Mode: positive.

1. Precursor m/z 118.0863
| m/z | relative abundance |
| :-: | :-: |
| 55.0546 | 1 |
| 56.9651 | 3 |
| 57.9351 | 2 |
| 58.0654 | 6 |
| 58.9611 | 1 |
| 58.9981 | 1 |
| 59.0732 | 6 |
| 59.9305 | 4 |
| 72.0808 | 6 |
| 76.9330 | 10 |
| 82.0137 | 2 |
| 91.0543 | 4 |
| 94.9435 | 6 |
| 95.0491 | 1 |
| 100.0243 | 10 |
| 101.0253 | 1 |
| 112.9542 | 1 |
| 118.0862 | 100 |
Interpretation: Composition C5H12NO2+; not identified further. It comes off at 14.0 min.

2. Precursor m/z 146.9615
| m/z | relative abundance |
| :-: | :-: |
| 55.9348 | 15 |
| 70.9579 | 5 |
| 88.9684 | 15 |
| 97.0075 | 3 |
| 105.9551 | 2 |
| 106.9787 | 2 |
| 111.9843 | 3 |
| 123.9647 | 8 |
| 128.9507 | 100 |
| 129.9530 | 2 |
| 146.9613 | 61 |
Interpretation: Likely inorganic or metal-containing ion. Estimated probability 0.80. It comes off at 14.0 min.

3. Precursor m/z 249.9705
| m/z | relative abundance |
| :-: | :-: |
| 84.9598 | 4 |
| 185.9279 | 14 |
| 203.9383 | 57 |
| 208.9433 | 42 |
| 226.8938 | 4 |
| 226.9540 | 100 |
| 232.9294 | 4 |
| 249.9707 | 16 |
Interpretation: Likely inorganic or metal-containing ion. Estimated probability 0.80. It comes off at 14.0 min.

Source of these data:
Source given for the study: Mammalia
Mass spectrometer: Q Exactive
Preparation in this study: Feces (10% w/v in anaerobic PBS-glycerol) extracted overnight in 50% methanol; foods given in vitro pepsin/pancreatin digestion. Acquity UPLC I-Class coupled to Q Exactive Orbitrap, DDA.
Sample: method: LC-MS/MS, Q Exactive, DDA; extract: 50% methanol; material: in vitro digested food
Project: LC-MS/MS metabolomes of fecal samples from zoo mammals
